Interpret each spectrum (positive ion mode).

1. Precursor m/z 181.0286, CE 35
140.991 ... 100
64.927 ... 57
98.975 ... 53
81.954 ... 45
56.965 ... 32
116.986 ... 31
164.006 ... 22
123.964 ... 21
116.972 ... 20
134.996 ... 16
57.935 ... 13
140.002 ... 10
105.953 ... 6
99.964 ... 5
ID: Likely inorganic or metal-containing ion. Estimated probability 0.80. The spectrum may be mixed. RT = 503 s

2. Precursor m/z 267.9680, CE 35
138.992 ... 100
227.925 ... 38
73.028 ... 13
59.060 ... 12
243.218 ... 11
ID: Fragments with one fitting formula: 59.060 C2H7N2+. RT = 503 s

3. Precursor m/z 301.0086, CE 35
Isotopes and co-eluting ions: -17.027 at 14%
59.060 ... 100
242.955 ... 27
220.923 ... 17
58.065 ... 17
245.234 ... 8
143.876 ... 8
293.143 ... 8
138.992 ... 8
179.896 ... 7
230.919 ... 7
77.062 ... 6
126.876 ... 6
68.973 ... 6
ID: Fragments with one fitting formula: 59.060 C2H7N2+, 58.065 C3H8N+. RT = 504 s

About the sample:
Organism: Homo sapiens
Mass spectrometer: Thermo Orbitrap Fusion Lumos Tribrid
Health: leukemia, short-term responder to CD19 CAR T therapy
Material: CAR-T cells
Method: HILIC positive mode
Treatment: rapamycin (mTOR inhibitor)
This injection: outcome: Short term responders
Study: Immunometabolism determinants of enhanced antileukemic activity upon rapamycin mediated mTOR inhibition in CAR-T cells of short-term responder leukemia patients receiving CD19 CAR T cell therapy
